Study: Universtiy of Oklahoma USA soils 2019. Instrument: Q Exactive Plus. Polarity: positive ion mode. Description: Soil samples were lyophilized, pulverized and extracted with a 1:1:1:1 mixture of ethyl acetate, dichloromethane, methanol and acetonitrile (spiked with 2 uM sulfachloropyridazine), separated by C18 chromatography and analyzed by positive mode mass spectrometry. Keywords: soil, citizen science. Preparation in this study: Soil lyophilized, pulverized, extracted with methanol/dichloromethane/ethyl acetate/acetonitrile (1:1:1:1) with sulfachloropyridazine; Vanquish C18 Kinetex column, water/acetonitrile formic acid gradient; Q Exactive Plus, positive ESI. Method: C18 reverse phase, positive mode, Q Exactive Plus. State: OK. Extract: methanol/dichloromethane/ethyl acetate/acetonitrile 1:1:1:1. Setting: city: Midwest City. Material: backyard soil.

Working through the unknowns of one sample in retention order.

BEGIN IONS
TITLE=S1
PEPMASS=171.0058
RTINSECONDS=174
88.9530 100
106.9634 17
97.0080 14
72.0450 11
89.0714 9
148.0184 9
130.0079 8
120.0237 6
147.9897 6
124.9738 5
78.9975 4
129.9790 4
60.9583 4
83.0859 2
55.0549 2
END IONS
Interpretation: No annotation.

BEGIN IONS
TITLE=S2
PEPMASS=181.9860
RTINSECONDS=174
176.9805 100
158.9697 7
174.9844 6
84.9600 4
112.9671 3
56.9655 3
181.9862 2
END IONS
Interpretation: Reads as inorganic or metal-containing ion.

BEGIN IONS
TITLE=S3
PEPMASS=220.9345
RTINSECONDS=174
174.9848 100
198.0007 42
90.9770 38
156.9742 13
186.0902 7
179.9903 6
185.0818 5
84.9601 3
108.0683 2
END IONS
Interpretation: Reads as inorganic or metal-containing ion.

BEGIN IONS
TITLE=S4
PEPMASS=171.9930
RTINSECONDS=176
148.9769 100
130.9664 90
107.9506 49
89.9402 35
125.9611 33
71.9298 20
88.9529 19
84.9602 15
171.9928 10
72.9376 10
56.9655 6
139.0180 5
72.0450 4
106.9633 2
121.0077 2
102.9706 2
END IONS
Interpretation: Reads as inorganic or metal-containing ion.

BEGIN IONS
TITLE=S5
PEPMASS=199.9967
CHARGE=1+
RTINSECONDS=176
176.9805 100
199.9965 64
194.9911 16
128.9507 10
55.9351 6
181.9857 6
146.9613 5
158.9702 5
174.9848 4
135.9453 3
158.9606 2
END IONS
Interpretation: Reads as inorganic or metal-containing ion.

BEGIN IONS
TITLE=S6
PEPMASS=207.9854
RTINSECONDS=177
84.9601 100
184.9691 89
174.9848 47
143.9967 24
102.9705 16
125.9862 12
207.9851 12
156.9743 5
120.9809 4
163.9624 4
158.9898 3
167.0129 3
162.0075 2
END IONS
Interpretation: Reads as inorganic or metal-containing ion.

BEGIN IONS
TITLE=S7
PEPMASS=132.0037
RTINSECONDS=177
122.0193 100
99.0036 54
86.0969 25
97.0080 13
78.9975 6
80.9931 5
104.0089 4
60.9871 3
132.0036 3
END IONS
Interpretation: Likely magnesium adduct ion: MgC4H5O2Na+.

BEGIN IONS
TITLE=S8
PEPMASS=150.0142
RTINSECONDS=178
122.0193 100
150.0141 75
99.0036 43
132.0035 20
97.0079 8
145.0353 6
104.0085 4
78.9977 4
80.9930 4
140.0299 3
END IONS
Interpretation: Neutral losses: H2O to 132.0035, CO to 122.0193.

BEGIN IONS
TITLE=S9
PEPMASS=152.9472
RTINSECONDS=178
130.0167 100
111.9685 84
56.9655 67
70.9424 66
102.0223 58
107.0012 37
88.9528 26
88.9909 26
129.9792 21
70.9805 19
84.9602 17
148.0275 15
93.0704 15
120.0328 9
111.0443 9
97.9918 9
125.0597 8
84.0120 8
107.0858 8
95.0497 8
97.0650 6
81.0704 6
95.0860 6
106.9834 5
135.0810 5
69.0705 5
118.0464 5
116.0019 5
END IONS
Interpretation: Unassigned.

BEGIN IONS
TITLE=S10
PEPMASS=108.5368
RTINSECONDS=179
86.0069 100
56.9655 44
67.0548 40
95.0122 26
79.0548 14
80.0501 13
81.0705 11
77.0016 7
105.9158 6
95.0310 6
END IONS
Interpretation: No annotation.

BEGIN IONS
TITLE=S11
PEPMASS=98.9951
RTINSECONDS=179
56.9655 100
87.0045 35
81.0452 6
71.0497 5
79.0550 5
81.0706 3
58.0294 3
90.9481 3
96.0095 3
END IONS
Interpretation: No confident match or formula.

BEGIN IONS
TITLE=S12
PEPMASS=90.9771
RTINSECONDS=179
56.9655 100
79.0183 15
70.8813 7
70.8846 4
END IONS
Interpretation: Reads as inorganic or metal-containing ion.

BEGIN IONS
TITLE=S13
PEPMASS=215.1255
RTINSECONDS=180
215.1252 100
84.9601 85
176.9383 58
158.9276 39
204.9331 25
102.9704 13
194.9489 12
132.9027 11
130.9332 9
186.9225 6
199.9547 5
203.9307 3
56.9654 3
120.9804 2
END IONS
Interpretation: Reads as inorganic or metal-containing ion.

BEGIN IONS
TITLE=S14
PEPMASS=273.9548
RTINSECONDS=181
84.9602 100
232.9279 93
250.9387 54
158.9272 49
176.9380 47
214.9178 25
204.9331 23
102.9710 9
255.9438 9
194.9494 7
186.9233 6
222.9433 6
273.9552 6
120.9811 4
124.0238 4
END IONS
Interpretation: Reads as inorganic or metal-containing ion.

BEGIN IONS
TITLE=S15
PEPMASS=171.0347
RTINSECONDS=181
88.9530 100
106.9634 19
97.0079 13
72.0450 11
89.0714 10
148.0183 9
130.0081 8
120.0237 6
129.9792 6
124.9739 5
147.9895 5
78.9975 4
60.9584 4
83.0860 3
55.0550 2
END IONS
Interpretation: No confident match or formula.
